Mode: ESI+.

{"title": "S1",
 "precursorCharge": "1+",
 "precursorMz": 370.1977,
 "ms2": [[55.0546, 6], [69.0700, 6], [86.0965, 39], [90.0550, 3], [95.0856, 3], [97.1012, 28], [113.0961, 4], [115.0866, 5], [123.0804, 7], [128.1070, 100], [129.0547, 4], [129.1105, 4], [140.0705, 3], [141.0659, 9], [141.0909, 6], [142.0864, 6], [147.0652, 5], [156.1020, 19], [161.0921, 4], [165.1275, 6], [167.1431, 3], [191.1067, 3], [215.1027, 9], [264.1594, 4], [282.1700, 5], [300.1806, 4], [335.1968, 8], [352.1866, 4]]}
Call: C17H28N3O6+; most likely C17H27N3O6 as [M+H]+. No structure assigned. Eluted at 3.2 min.
Peak assignments: m/z 55.0546 C4H7+; m/z 69.0700 C5H9+; m/z 86.0965 C5H12N+; m/z 97.1012 C7H13+; m/z 113.0961 C7H13O+; m/z 115.0866 C5H11N2O+; m/z 123.0804 C8H11O+; m/z 128.1070 C7H14NO+; m/z 141.0659 C6H9N2O2+; m/z 141.0909 C8H13O2+; m/z 142.0864 C7H12NO2+; m/z 147.0652 C6H11O4+; m/z 156.1020 C8H14NO2+; m/z 165.1275 C11H17O+; m/z 215.1027 C9H15N2O4+ (loss of C8H13NO2); m/z 264.1594 C15H22NO3+ (loss of C2H6N2O3); m/z 282.1700 C15H24NO4+ (loss of C2H4N2O2)

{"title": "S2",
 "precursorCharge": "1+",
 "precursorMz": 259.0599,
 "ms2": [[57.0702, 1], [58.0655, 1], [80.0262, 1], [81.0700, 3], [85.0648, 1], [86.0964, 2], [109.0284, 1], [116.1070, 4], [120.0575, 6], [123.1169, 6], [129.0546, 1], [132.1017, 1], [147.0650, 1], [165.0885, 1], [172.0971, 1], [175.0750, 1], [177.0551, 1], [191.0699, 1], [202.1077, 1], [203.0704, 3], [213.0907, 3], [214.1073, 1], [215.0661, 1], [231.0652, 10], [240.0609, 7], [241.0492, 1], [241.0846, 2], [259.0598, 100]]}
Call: Losses from the precursor: H2O to 241.0492, CO to 231.0652. Small ions: 109.0284 C6H5O2+, 85.0648 C5H9O+, 58.0655 C3H8N+, 57.0702 C4H9+. Eluted at 3.1 min.

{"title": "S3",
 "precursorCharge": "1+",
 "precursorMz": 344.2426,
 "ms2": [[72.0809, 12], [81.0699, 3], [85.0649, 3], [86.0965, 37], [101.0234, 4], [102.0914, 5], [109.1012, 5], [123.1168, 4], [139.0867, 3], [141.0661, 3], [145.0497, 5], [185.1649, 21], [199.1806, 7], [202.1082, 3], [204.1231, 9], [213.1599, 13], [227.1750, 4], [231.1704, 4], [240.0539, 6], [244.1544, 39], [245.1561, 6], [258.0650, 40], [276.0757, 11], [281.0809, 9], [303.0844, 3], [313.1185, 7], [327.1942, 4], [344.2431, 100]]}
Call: Ion formula probably C18H34NO5+. A better scan would help confirm this. Eluted at 3.2 min.

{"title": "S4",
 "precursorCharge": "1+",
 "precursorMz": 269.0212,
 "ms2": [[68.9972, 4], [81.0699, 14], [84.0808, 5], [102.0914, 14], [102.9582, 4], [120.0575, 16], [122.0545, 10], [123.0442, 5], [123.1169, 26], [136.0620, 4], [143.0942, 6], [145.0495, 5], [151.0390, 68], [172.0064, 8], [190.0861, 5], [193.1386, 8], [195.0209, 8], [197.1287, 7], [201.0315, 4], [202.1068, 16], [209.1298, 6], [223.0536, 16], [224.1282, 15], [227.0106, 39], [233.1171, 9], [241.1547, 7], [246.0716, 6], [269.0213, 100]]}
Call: Losses from the precursor: C2H2O to 227.0106, C2H2O3 to 195.0209. Small ions: 123.0442 C7H7O2+. Eluted at 3.2 min.

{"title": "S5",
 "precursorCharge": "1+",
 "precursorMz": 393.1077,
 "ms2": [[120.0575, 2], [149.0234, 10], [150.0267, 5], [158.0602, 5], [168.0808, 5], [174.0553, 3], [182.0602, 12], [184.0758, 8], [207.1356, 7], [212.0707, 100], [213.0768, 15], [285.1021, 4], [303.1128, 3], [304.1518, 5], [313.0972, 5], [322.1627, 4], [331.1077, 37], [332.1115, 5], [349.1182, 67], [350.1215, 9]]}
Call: Ion formula probably C21H17N2O6+. Eluted at 3.1 min.
Peak assignments: m/z 149.0234 C8H5O3+; m/z 158.0602 C10H8NO+; m/z 168.0808 C12H10N+; m/z 182.0602 C12H8NO+; m/z 184.0758 C12H10NO+; m/z 212.0707 C13H10NO2+ (loss of C8H7NO4); m/z 285.1021 C19H13N2O+ (loss of C2H4O5); m/z 313.0972 C20H13N2O2+ (loss of CH4O4); m/z 331.1077 C20H15N2O3+ (loss of CH2O3); m/z 349.1182 C20H17N2O4+ (loss of CO2)

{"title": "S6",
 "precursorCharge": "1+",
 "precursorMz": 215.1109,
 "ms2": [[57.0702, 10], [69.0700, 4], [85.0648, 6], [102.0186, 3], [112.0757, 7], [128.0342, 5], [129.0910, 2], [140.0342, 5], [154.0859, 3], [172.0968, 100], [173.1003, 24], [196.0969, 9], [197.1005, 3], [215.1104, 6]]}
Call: Composition C10H16NO4+; not identified further. What was isolated is the M+1 isotope of that ion. Eluted at 3.2 min.

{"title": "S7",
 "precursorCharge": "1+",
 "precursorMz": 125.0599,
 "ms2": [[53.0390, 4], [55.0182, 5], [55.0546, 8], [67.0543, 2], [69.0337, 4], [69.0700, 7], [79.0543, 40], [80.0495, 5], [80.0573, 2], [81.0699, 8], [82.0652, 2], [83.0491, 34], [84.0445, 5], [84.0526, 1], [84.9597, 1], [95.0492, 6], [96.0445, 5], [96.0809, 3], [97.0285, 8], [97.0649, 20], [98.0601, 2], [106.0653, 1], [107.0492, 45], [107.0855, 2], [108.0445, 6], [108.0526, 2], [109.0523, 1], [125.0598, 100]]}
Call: C7H9O2+; most likely C7H8O2 as [M+H]+. No structure assigned. Eluted at 3.2 min.
Peak assignments: m/z 53.0390 C4H5+ (loss of C3H4O2); m/z 55.0182 C3H3O+ (loss of C4H6O); m/z 55.0546 C4H7+ (loss of C3H2O2); m/z 69.0337 C4H5O+ (loss of C3H4O); m/z 69.0700 C5H9+ (loss of C2O2); m/z 79.0543 C6H7+ (loss of CH2O2); m/z 81.0699 C6H9+ (loss of CO2); m/z 83.0491 C5H7O+ (loss of C2H2O); m/z 95.0492 C6H7O+ (loss of CH2O); m/z 97.0285 C5H5O2+ (loss of C2H4); m/z 97.0649 C6H9O+ (loss of CO); m/z 107.0492 C7H7O+ (loss of H2O); m/z 125.0598 precursor

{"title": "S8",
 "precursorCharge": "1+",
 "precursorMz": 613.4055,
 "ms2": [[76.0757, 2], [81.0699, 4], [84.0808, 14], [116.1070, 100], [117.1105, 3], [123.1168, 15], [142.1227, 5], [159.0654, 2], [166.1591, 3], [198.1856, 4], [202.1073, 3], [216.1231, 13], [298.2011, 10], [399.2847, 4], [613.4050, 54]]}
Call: C32H57N2O9+; most likely C32H56N2O9 as [M+H]+. No structure assigned. Eluted at 3.2 min.
Peak assignments: m/z 81.0699 C6H9+; m/z 84.0808 C5H10N+; m/z 116.1070 C6H14NO+; m/z 123.1168 C9H15+; m/z 142.1227 C8H16NO+; m/z 216.1231 C10H18NO4+; m/z 298.2011 C16H28NO4+; m/z 613.4050 precursor

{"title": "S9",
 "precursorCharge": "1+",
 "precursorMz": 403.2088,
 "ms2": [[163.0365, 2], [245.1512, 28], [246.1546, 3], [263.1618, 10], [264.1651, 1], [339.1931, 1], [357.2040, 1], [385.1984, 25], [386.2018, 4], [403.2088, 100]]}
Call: C21H32NaO6+; most likely C21H32O6 as [M+Na]+. No structure assigned. Eluted at 3.2 min.
Peak assignments: m/z 163.0365 C7H8NaO3+; m/z 245.1512 C14H22NaO2+ (loss of C7H10O4); m/z 263.1618 C14H24NaO3+ (loss of C7H8O3); m/z 385.1984 C21H30NaO5+ (loss of H2O); m/z 403.2088 precursor

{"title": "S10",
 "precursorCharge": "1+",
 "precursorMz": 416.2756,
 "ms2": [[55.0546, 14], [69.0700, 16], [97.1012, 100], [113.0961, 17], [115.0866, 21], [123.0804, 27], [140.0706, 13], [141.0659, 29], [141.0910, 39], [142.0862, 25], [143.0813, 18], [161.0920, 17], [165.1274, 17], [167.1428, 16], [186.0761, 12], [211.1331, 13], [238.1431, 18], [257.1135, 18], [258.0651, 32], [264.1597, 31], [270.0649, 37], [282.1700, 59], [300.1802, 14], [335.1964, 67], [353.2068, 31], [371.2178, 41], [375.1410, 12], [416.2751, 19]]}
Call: Losses from the precursor: C2H7N to 371.2178. Small ions: 167.1428 C11H19O+, 165.1274 C11H17O+, 161.0920 C6H13N2O3+, 143.0813 C6H11N2O2+, 142.0862 C7H12NO2+, 141.0910 C8H13O2+, 141.0659 C6H9N2O2+, 140.0706 C7H10NO2+, 123.0804 C8H11O+, 115.0866 C5H11N2O+, 113.0961 C7H13O+, 97.1012 C7H13+, 69.0700 C5H9+, 55.0546 C4H7+. Ranked ion formulas (unconfirmed): C20H38N3O6+ 0.35. Eluted at 3.2 min.

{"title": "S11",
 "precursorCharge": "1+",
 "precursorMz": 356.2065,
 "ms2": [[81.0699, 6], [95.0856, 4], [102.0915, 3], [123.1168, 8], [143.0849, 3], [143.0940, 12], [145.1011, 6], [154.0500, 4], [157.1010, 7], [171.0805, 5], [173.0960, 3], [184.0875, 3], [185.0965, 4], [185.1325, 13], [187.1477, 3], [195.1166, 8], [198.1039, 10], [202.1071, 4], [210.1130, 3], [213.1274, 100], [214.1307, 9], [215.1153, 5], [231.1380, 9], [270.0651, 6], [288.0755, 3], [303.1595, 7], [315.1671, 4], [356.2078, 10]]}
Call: C18H30NO6+; most likely C18H26O6 as [M+NH4]+. No structure assigned. Eluted at 3.2 min.
Peak assignments: m/z 81.0699 C6H9+; m/z 95.0856 C7H11+; m/z 123.1168 C9H15+; m/z 145.1011 C11H13+; m/z 154.0500 C7H8NO3+; m/z 157.1010 C12H13+ (loss of C6H17NO6); m/z 171.0805 C12H11O+ (loss of C6H19NO5); m/z 185.0965 C13H13O+ (loss of C5H17NO5); m/z 185.1325 C14H17+ (loss of C4H13NO6); m/z 195.1166 C15H15+ (loss of C3H15NO6); m/z 202.1071 C9H16NO4+ (loss of C9H14O2); m/z 213.1274 C15H17O+ (loss of C3H13NO5); m/z 231.1380 C15H19O2+ (loss of C3H11NO4); m/z 303.1595 C18H23O4+ (loss of 2 H2O + NH3); m/z 356.2078 precursor

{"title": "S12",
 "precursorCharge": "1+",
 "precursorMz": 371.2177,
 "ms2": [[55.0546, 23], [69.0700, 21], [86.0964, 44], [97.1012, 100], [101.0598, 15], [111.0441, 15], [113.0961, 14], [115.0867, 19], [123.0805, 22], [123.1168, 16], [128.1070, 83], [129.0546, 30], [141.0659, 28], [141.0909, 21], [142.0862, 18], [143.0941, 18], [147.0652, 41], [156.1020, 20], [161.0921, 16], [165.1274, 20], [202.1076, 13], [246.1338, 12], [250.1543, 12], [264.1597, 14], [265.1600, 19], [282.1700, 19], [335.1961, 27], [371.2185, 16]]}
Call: Ion formula probably C18H31N2O6+. This ion alone may not settle the call. Eluted at 3.2 min.
Peak assignments: m/z 55.0546 C4H7+; m/z 69.0700 C5H9+; m/z 86.0964 C5H12N+; m/z 97.1012 C7H13+; m/z 101.0598 C5H9O2+; m/z 111.0441 C6H7O2+; m/z 113.0961 C7H13O+; m/z 115.0867 C5H11N2O+; m/z 123.0805 C8H11O+; m/z 123.1168 C9H15+; m/z 128.1070 C7H14NO+; m/z 129.0546 C6H9O3+; m/z 141.0659 C6H9N2O2+; m/z 141.0909 C8H13O2+; m/z 142.0862 C7H12NO2+; m/z 147.0652 C6H11O4+; m/z 156.1020 C8H14NO2+; m/z 161.0921 C6H13N2O3+; m/z 165.1274 C11H17O+; m/z 202.1076 C9H16NO4+ (loss of C9H15NO2); m/z 246.1338 C11H20NO5+ (loss of C7H11NO); m/z 264.1597 C15H22NO3+ (loss of C3H9NO3); m/z 282.1700 C15H24NO4+ (loss of C3H7NO2); m/z 335.1961 C18H27N2O4+ (loss of 2 H2O); m/z 371.2185 precursor

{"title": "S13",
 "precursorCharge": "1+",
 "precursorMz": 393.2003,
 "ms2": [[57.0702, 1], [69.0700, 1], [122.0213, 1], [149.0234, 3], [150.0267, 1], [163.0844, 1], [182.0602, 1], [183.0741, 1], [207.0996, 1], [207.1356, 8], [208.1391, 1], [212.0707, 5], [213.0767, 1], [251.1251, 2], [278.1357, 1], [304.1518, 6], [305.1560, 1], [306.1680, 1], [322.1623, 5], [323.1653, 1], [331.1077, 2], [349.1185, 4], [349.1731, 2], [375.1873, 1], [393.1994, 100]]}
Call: Ion formula probably C18H30N2NaO6+. Eluted at 3.2 min.
Peak assignments: m/z 57.0702 C4H9+; m/z 69.0700 C5H9+; m/z 122.0213 C4H5NNaO2+; m/z 149.0234 C8H5O3+; m/z 163.0844 C7H12N2NaO+; m/z 182.0602 C12H8NO+; m/z 183.0741 C6H12N2NaO3+; m/z 207.0996 C10H16NaO3+ (loss of C8H14N2O3); m/z 207.1356 C11H20NaO2+ (loss of C7H10N2O4); m/z 212.0707 C13H10NO2+ (loss of C5H20NNaO4); m/z 251.1251 C12H20NaO4+ (loss of C6H10N2O2); m/z 278.1357 C13H21NNaO4+ (loss of C5H9NO2); m/z 304.1518 C15H23NNaO4+ (loss of C3H7NO2); m/z 306.1680 C15H25NNaO4+ (loss of C3H5NO2); m/z 322.1623 C15H25NNaO5+ (loss of C3H5NO); m/z 349.1731 C16H26N2NaO5+ (loss of C2H4O); m/z 393.1994 precursor

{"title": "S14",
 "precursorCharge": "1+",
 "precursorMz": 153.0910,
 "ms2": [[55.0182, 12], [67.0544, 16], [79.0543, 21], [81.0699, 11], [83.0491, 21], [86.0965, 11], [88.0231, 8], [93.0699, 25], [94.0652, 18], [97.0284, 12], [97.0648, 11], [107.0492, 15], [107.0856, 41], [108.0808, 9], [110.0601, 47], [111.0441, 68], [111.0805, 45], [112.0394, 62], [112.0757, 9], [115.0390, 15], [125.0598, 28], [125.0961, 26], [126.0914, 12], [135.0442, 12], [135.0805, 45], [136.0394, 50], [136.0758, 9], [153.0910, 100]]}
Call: Losses from the precursor: H2O to 135.0805, C2H2O to 111.0805, C3H6 to 111.0441, CH2O2 to 107.0856. Small ions: 135.0805 C9H11O+, 125.0961 C8H13O+, 125.0598 C7H9O2+, 112.0757 C6H10NO+, 111.0805 C7H11O+, 111.0441 C6H7O2+, 110.0601 C6H8NO+, 108.0808 C7H10N+, 107.0856 C8H11+, 107.0492 C7H7O+, 97.0648 C6H9O+, 97.0284 C5H5O2+, 94.0652 C6H8N+, 93.0699 C7H9+, 83.0491 C5H7O+, 81.0699 C6H9+, 79.0543 C6H7+, 67.0544 C5H7+, 55.0182 C3H3O+. Eluted at 3.2 min.

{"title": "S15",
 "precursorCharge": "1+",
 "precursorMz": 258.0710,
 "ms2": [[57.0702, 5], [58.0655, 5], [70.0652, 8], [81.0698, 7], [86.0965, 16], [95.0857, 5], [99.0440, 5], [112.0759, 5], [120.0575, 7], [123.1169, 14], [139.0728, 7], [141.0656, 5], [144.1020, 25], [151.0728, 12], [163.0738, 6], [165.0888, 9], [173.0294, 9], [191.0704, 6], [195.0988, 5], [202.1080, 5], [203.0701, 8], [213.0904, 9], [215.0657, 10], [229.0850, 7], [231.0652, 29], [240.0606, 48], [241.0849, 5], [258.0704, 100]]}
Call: Losses from the precursor: H2O to 240.0606, HNCO to 215.0657. Small ions: 141.0656 C6H9N2O2+, 99.0440 C5H7O2+, 70.0652 C4H8N+, 58.0655 C3H8N+, 57.0702 C4H9+. Eluted at 3.1 min.

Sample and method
Species: Alternaria
Instrument: Q Exactive
Extract: ethyl acetate
Material: fungal culture extract
Time: 3 weeks
Method: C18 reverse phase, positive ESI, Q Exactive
Project: Chemical and Genetic Fungal Diversity
Tags: LCMS, ALTERNARIA
Repository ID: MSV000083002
